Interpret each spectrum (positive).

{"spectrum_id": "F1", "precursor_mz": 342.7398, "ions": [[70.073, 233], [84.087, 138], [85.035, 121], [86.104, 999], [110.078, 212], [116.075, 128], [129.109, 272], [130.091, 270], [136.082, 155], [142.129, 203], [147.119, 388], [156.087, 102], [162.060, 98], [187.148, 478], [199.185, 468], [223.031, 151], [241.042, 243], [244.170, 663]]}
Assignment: Unknown. Eluted at 194 s.

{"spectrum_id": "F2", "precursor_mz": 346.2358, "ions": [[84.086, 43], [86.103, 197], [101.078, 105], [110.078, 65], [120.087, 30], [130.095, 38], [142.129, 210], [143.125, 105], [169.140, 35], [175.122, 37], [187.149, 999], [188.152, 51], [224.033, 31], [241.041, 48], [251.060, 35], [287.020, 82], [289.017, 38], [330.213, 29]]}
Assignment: Ion formula probably C16H32N3O5+. This scan alone may not settle the call. (p = 0.58). Eluted at 195 s.

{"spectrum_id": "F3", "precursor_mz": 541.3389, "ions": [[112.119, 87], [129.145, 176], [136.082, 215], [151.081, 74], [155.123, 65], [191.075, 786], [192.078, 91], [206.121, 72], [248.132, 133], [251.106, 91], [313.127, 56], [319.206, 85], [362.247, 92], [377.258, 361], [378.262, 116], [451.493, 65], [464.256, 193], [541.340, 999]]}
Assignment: Ion C30H45N4O5+, likely [M+H]+ of C30H44N4O5; structure open. (p = 0.73). Eluted at 198 s.

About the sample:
Organism: Mus musculus
Instrument: impact
Study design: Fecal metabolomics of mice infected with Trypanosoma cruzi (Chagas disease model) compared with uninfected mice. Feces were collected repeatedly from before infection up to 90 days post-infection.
Material: feces
Time: day 0 post-infection
Method: LC-MS C18 positive ESI, maXis Impact
Infection phase: pre
Latitude and longitude as deposited: 32.84 N, 117.26 W
Health: Chagas disease (infected)
Treatment: Trypanosoma cruzi infection (CL+Luc)
Extract: 50% methanol
